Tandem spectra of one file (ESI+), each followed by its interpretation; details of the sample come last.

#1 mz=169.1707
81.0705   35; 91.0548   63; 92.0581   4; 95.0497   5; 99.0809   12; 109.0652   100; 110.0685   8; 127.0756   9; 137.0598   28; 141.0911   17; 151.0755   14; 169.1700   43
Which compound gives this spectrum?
By mass alone: 81.0705 C6H9+. It comes off at 5.2 min.

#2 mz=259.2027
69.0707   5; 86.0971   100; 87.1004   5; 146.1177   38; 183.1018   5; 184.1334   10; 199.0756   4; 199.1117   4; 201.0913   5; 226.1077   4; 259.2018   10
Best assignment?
Likely formula C13H26N2O3 ([M+H]+, ion C13H27N2O3+). Likely class: Carboxylic acids and derivatives. A better scan would help confirm this. It comes off at 5.2 min.
Peak assignments: 69.0707: C5H9+ (C8H18N2O3 lost) | 86.0971: C5H12N+ (C8H15NO3 lost) | 146.1177: C7H16NO2+ (C6H11NO lost) | 184.1334: C10H18NO2+ (C3H9NO lost) | 259.2018: C13H27N2O3+ precursor

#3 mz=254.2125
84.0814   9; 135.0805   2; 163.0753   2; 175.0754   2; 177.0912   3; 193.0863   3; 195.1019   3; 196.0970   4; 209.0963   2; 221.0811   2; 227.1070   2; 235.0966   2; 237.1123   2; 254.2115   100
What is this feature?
Tentative composition C15H28NO2+. It comes off at 5.2 min.

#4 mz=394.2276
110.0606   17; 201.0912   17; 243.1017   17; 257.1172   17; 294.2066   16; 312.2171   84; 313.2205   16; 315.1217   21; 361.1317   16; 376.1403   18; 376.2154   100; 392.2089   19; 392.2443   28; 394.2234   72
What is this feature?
Losses from the precursor: H2O to 376.2154. By mass alone: 110.0606 C6H8NO+. Candidate ion formulas, none certain: C18H36NO6S+ (51% of fragment height). It comes off at 5.2 min.

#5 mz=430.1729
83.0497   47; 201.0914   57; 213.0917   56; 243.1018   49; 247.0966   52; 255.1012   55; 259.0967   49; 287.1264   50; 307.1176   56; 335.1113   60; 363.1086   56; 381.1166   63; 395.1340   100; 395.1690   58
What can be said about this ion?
Tentative composition C19H28NO10+. A better scan would help confirm this. It comes off at 5.2 min.
Peak assignments: 83.0497: C5H7O+ | 201.0914: C13H13O2+ | 213.0917: C14H13O2+ | 247.0966: C14H15O4+ (C5H13NO6 lost) | 255.1012: C16H15O3+ (C3H13NO7 lost) | 307.1176: C16H19O6+ (C3H9NO4 lost) | 363.1086: C18H19O8+ (CH9NO2 lost) | 395.1340: C19H23O9+ (H2O + NH3 lost)

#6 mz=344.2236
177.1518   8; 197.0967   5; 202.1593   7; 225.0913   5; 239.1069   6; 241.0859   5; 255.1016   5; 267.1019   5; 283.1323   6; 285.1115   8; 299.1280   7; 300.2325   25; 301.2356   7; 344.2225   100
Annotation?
Tentative composition C21H30NO3+. It comes off at 5.2 min.
Peak assignments: 177.1518: C12H19N+• | 197.0967: C14H13O+ (C7H17NO2 lost) | 202.1593: C14H20N+ (C7H10O3 lost) | 300.2325: C20H30NO+ (CO2 lost) | 344.2225: C21H30NO3+ precursor

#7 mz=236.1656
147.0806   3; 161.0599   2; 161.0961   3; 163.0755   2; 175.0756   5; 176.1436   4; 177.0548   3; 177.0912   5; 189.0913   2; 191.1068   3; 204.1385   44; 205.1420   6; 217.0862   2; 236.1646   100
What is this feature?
Likely formula C14H21NO2 ([M+H]+, ion C14H22NO2+). It comes off at 5.2 min.
Peak assignments: 147.0806: C10H11O+ (C4H11NO lost) | 161.0961: C11H13O+ (C3H9NO lost) | 163.0755: C10H11O2+ (C4H11N lost) | 176.1436: C12H18N+ (C2H4O2 lost) | 177.0912: C11H13O2+ (C3H9N lost) | 191.1068: C12H15O2+ (C2H7N lost) | 204.1385: C13H18NO+ (CH4O lost) | 236.1646: C14H22NO2+ precursor

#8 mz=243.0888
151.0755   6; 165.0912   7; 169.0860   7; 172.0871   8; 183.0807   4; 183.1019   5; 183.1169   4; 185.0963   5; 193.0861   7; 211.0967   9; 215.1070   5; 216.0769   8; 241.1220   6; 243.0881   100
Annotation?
Tentative composition C12H11N4O2+. It comes off at 5.2 min.

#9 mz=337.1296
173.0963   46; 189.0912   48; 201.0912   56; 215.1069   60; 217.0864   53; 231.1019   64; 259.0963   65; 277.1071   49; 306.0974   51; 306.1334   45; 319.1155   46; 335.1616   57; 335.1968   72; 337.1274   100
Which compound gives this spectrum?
Likely formula C17H20O7 ([M+H]+, ion C17H21O7+). It comes off at 5.2 min.
Peak assignments: 173.0963: C12H13O+ (C5H8O6 lost) | 189.0912: C12H13O2+ (C5H8O5 lost) | 201.0912: C13H13O2+ (C4H8O5 lost) | 215.1069: C14H15O2+ (C3H6O5 lost) | 217.0864: C13H13O3+ (C4H8O4 lost) | 231.1019: C14H15O3+ (C3H6O4 lost) | 259.0963: C15H15O4+ (C2H6O3 lost) | 277.1071: C15H17O5+ (C2H4O2 lost) | 337.1274: C17H21O7+ precursor

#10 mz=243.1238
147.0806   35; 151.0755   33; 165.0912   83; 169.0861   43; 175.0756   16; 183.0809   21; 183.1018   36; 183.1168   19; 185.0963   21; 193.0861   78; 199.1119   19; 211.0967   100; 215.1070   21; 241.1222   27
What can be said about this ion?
Likely formula C12H18O5 ([M+H]+, ion C12H19O5+). It comes off at 5.3 min.
Peak assignments: 147.0806: C10H11O+ (C2H8O4 lost) | 151.0755: C9H11O2+ (C3H8O3 lost) | 165.0912: C10H13O2+ (C2H6O3 lost) | 169.0861: C9H13O3+ (C3H6O2 lost) | 175.0756: C11H11O2+ (CH8O3 lost) | 183.1018: C10H15O3+ (C2H4O2 lost) | 193.0861: C11H13O3+ (CH6O2 lost) | 211.0967: C11H15O4+ (CH4O lost)

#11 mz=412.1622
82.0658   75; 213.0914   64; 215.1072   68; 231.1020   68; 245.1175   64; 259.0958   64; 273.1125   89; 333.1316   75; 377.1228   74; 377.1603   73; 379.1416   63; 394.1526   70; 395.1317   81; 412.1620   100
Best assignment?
Tentative composition C19H26NO9+. It comes off at 5.3 min.
Peak assignments: 213.0914: C14H13O2+ (C5H13NO7 lost) | 215.1072: C14H15O2+ (C5H11NO7 lost) | 231.1020: C14H15O3+ (C5H11NO6 lost) | 245.1175: C15H17O3+ (C4H9NO6 lost) | 259.0958: C15H15O4+ (C4H11NO5 lost) | 273.1125: C16H17O4+ (C3H9NO5 lost) | 377.1228: C19H21O8+ (H2O + NH3 lost) | 394.1526: C19H24NO8+ (H2O lost) | 412.1620: C19H26NO9+ precursor

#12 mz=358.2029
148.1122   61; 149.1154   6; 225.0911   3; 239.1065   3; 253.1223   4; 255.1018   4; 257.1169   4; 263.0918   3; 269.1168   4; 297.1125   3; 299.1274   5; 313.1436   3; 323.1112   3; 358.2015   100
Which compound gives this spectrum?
Tentative composition C21H28NO4+. It comes off at 5.3 min.
Peak assignments: 148.1122: C10H14N+ | 225.0911: C15H13O2+ (C6H15NO2 lost) | 239.1065: C16H15O2+ (C5H13NO2 lost) | 253.1223: C17H17O2+ (C4H11NO2 lost) | 255.1018: C16H15O3+ (C5H13NO lost) | 257.1169: C16H17O3+ (C5H11NO lost) | 269.1168: C17H17O3+ (C4H11NO lost) | 299.1274: C18H19O4+ (C3H9N lost) | 313.1436: C19H21O4+ (C2H7N lost) | 358.2015: C21H28NO4+ precursor

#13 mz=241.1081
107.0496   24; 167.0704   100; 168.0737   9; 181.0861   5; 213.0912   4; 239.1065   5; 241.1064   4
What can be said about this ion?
Likely formula C12H16O5 ([M+H]+, ion C12H17O5+). It comes off at 5.3 min.
Ranked candidates for C12H16O5 [M+H]+: methyl 3-[5-(3-methoxy-3-oxopropyl)furan-2-yl]propanoate, COC(=O)CCc1ccc(CCC(=O)OC)o1, p=0.10 | none of these, p=0.90
Peak assignments: 107.0496: C7H7O+ (C5H10O4 lost) | 167.0704: C9H11O3+ (C3H6O2 lost) | 181.0861: C10H13O3+ (C2H4O2 lost) | 241.1064: C12H17O5+ precursor

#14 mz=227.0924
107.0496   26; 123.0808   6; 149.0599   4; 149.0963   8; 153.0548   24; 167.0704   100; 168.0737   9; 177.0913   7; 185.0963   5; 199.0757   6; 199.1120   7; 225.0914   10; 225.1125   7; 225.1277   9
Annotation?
Likely formula C11H14O5 ([M+H]+, ion C11H15O5+). It comes off at 5.3 min.
Peak assignments: 107.0496: C7H7O+ (C4H8O4 lost) | 123.0808: C8H11O+ (C3H4O4 lost) | 149.0599: C9H9O2+ (C2H6O3 lost) | 149.0963: C10H13O+ (CH2O4 lost) | 153.0548: C8H9O3+ (C3H6O2 lost) | 167.0704: C9H11O3+ (C2H4O2 lost)

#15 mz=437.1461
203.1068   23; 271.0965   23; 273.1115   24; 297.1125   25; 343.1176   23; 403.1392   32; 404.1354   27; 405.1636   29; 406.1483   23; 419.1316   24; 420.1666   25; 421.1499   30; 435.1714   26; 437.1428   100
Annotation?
Composition C21H25O10+; not identified further. It comes off at 5.4 min.
Peak assignments: 203.1068: C13H15O2+ | 271.0965: C16H15O4+ (C5H10O6 lost) | 273.1115: C16H17O4+ (C5H8O6 lost) | 297.1125: C18H17O4+ (C3H8O6 lost) | 343.1176: C19H19O6+ (C2H6O4 lost) | 437.1428: C21H25O10+ precursor

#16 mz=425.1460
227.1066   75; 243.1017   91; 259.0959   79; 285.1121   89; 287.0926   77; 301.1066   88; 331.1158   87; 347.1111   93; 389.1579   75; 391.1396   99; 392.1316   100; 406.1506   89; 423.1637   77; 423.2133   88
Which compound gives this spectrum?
Tentative composition C20H25O10+. It comes off at 5.4 min.
Peak assignments: 227.1066: C15H15O2+ (C5H10O8 lost) | 243.1017: C15H15O3+ (C5H10O7 lost) | 259.0959: C15H15O4+ (C5H10O6 lost) | 285.1121: C17H17O4+ (C3H8O6 lost) | 287.0926: C16H15O5+ (C4H10O5 lost) | 301.1066: C17H17O5+ (C3H8O5 lost)

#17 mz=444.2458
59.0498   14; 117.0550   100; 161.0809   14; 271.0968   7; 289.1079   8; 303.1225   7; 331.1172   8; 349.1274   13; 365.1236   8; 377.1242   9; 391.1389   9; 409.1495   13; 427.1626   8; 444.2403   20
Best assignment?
[M+NH4]+ of C18H34O11; best candidate, uncertain: O=C(O)CCOCCOCCOCCOCCOCCOCCOCCC(=O)O. Likely class: Carboxylic acids and derivatives. It comes off at 5.4 min.
Ranked candidates for C18H34O11 [M+NH4]+: O=C(O)CCOCCOCCOCCOCCOCCOCCOCCC(=O)O, p=0.61 | none of these, p=0.39
Peak assignments: 59.0498: C3H7O+ | 117.0550: C5H9O3+ | 161.0809: C7H13O4+ | 444.2403: C18H38NO11+ precursor

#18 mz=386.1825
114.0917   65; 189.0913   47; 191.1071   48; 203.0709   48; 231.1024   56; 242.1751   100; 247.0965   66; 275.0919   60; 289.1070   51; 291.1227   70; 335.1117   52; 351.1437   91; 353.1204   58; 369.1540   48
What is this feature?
Tentative composition C18H28NO8+. It comes off at 5.4 min.
Peak assignments: 189.0913: C12H13O2+ (C6H15NO6 lost) | 191.1071: C12H15O2+ (C6H13NO6 lost) | 203.0709: C12H11O3+ (C6H17NO5 lost) | 242.1751: C13H24NO3+ (C5H4O5 lost) | 275.0919: C15H15O5+ (C3H13NO3 lost) | 289.1070: C16H17O5+ (C2H11NO3 lost) | 291.1227: C16H19O5+ (C2H9NO3 lost) | 351.1437: C18H23O7+ (H2O + NH3 lost) | 369.1540: C18H25O8+ (NH3 lost)

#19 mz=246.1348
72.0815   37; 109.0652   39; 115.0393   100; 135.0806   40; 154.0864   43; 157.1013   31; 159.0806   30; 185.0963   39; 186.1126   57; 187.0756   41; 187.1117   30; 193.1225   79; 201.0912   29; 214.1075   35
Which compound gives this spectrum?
Composition C11H20NO5+; not identified further. A better scan would help confirm this. It comes off at 5.4 min.

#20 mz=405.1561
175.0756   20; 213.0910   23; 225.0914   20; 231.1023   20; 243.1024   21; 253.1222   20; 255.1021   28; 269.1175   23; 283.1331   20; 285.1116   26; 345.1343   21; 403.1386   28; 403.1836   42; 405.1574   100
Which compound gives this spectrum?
Tentative composition C21H25O8+. It comes off at 5.4 min.
Peak assignments: 175.0756: C11H11O2+ | 213.0910: C14H13O2+ (C7H12O6 lost) | 225.0914: C15H13O2+ (C6H12O6 lost) | 231.1023: C14H15O3+ (C7H10O5 lost) | 243.1024: C15H15O3+ (C6H10O5 lost) | 253.1222: C17H17O2+ (C4H8O6 lost) | 255.1021: C16H15O3+ (C5H10O5 lost) | 269.1175: C17H17O3+ (C4H8O5 lost) | 283.1331: C18H19O3+ (C3H6O5 lost) | 285.1116: C17H17O4+ (C4H8O4 lost) | 345.1343: C19H21O6+ (C2H4O2 lost) | 405.1574: C21H25O8+ precursor

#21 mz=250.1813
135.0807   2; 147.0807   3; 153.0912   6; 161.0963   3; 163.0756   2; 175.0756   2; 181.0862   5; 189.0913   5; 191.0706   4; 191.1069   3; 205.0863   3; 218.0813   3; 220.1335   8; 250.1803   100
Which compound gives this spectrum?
Composition C15H24NO2+; not identified further. It comes off at 5.4 min.

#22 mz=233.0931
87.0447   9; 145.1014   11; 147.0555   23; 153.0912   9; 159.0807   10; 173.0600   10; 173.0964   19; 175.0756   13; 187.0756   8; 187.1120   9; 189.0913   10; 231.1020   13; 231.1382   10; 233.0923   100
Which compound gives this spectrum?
Tentative composition C12H13N2O3+. The call may need more than this one scan. It comes off at 5.4 min.

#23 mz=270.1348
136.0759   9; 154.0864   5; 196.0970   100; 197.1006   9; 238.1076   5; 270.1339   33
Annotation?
Likely formula C13H19NO5 ([M+H]+, ion C13H20NO5+). It comes off at 5.4 min.
Peak assignments: 136.0759: C8H10NO+ (C5H10O4 lost) | 154.0864: C8H12NO2+ (C5H8O3 lost) | 196.0970: C10H14NO3+ (C3H6O2 lost) | 238.1076: C12H16NO4+ (CH4O lost) | 270.1339: C13H20NO5+ precursor

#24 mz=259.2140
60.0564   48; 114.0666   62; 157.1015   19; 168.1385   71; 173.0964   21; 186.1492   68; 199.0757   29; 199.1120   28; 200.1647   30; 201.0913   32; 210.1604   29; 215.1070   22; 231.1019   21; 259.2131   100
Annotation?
Composition C12H27N4O2+; not identified further. A better scan would help confirm this. It comes off at 5.5 min.

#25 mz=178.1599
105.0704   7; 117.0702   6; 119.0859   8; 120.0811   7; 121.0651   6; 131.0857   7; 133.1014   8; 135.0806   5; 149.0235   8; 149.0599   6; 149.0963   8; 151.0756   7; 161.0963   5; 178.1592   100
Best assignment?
Likely formula C12H19N ([M+H]+, ion C12H20N+). It comes off at 5.5 min.

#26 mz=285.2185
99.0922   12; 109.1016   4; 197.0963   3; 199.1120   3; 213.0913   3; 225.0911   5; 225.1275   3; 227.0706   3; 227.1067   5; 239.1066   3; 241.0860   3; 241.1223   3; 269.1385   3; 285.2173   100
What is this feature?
Tentative composition C15H29N2O3+. It comes off at 5.5 min.

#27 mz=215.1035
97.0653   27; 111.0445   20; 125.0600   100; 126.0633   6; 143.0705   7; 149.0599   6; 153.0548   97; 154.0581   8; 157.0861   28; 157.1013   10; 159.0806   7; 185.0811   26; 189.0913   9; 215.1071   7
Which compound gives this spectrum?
Tentative composition C9H15N2O4+. It comes off at 5.5 min.
Peak assignments: 97.0653: C6H9O+ (C3H6N2O3 lost) | 111.0445: C6H7O2+ (C3H8N2O2 lost) | 125.0600: C7H9O2+ (C2H6N2O2 lost) | 143.0705: C7H11O3+ (C2H4N2O lost) | 153.0548: C8H9O3+ (CH6N2O lost) | 157.0861: C8H13O3+ (CH2N2O lost)

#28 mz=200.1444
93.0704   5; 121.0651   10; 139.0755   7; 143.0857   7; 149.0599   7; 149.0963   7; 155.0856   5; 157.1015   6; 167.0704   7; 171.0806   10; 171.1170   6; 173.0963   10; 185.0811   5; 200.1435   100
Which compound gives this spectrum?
Likely inorganic or metal-containing ion. A better scan would help confirm this. It comes off at 5.5 min.

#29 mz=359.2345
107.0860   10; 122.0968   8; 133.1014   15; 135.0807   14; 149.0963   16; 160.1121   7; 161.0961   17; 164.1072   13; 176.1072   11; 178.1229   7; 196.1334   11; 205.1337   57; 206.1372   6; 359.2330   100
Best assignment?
Candidate ion formulas, none certain: C21H31N2O3+ (88% of fragment height). If right, neutral C21H30N2O3, [M+H]+. Assuming C21H31N2O3+: fragment formulas: 205.1337 C12H17N2O+, 196.1334 C11H18NO2+, 178.1229 C11H16NO+, 176.1072 C11H14NO+, 164.1072 C10H14NO+, 161.0961 C11H13O+, 160.1121 C11H14N+, 149.0963 C10H13O+, 135.0807 C9H11O+, 133.1014 C10H13+, 122.0968 C8H12N+, 107.0860 C8H11+. It comes off at 5.5 min.

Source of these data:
Listed for the study as a whole: Synechococcus, environmental samples
Acquired on: Q Exactive HF-X
Preparation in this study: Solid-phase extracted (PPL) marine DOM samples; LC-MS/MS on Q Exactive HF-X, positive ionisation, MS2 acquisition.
Method: positive mode, MS2, Q Exactive HF-X
Data set: DOM Interlab-LCMS 2021 - lab 18
